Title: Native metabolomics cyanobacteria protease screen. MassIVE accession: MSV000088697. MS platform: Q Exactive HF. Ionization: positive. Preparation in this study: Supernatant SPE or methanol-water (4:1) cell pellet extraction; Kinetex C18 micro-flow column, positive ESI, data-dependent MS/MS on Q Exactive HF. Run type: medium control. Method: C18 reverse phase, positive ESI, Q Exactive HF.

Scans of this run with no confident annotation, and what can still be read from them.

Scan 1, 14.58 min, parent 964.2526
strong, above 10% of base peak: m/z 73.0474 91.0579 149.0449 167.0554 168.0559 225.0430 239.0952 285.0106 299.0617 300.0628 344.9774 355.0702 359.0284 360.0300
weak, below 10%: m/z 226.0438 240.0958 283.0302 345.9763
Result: Likely siloxane background ion. Confidence 0.95.

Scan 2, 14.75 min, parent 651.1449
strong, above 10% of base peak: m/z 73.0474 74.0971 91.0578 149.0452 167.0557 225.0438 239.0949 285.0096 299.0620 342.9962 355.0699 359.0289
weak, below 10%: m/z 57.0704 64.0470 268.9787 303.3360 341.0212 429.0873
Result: Likely siloxane background ion. Confidence 0.95.

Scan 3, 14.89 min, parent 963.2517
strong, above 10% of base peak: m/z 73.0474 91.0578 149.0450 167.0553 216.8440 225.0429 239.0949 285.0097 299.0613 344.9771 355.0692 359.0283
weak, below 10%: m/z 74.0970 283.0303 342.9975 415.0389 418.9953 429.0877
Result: Likely siloxane background ion. Confidence 0.95.

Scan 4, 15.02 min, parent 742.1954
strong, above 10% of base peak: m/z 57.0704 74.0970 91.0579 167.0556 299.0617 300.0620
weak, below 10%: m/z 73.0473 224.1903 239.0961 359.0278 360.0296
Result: Low-mass fragments fit 74.0970 C4H12N+, 57.0704 C4H9+.

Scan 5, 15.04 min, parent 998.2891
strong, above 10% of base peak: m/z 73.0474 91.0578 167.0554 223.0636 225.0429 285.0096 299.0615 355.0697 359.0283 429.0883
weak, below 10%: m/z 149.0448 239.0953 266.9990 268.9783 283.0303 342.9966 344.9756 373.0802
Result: Likely siloxane background ion. Confidence 0.95.

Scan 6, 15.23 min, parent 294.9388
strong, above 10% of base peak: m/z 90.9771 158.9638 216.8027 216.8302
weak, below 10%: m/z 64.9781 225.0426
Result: Likely inorganic or metal-containing ion. Confidence 0.80.

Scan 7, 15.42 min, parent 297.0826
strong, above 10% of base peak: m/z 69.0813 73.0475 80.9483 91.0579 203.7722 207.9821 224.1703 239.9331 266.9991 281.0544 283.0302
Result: Likely iron adduct ion: FeC10H25O4S+. Confidence 0.68.

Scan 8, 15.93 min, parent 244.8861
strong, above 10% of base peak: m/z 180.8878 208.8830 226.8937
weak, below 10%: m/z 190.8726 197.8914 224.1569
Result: Likely inorganic or metal-containing ion. Confidence 0.80.

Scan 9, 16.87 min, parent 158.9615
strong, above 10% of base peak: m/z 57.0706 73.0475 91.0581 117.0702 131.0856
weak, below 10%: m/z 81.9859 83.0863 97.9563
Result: Unassigned.

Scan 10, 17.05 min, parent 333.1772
strong, above 10% of base peak: m/z 60.0451 [C2H6NO+] 70.0293 [C3H4NO+] 86.0970 [C5H12N+] 87.0558 [C3H7N2O+] 115.0505 [C4H7N2O2+] 129.0656 [C5H9N2O2+] 132.1021 [C6H14NO2+] 156.0765 [C6H10N3O2+] 157.0609 [C6H9N2O3+] 167.0450 [C7H7N2O3+] 173.1288 [C8H17N2O2+] 174.0872 [C6H12N3O3+] 183.1132 [C9H15N2O2+] 201.1239 [C9H17N2O3+] 202.0819 [C7H12N3O4+] 219.1341 [C9H19N2O4+] 229.1184 [C10H17N2O4+] 270.1457 [C12H20N3O4+]
Result: Likely formula C13H24N4O6 ([M+H]+, ion C13H25N4O6+). Confidence 0.99.
Chance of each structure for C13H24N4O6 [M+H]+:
0.21 Asn-Ser-Leu, CC(C)CC(NC(=O)C(CO)NC(=O)C(N)CC(N)=O)C(=O)O
0.79 something else

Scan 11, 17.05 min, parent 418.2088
strong, above 10% of base peak: m/z 72.0814 [C4H10N+] 159.0921 [C10H11N2+] 169.0971 [C8H13N2O2+] 188.0709 [C11H10NO2+]
weak, below 10%: m/z 87.0556 [C3H7N2O+] 130.0649 [C9H8N+] 146.0597 [C9H8NO+] 186.1232 197.0924 [C9H13N2O3+] 205.0969 [C11H13N2O2+] 214.1191 [C9H16N3O3+] 221.1192 243.0759 285.0859 302.1115 319.1393
Result: [M+H]+ of C20H27N5O5; probably CC(C)C(N)C(=O)NC(CC(N)=O)C(=O)NC(Cc1c[nH]c2ccccc12)C(=O)O or a near isomer. Class: Polypeptides. Confidence 0.71.
Chance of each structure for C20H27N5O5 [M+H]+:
0.71 CC(C)C(N)C(=O)NC(CC(N)=O)C(=O)NC(Cc1c[nH]c2ccccc12)C(=O)O
0.29 something else

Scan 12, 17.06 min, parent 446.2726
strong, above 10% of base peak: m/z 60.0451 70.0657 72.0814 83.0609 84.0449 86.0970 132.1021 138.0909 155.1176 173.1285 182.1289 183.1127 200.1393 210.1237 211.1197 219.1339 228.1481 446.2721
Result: Low-mass fragments fit 132.1021 C6H14NO2+, 86.0970 C5H12N+, 84.0449 C4H6NO+, 83.0609 C4H7N2+, 72.0814 C4H10N+, 70.0657 C4H8N+. Commonly read as 86.0970 (leucine or isoleucine immonium), 84.0449 (glutamate or glutamine fragment), 70.0657 (proline immonium), though other structures fit.

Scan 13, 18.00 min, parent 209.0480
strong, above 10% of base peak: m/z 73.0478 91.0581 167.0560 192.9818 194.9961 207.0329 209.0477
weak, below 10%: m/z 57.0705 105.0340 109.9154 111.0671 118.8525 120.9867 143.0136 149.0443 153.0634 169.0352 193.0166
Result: Likely siloxane background ion. Confidence 0.95.
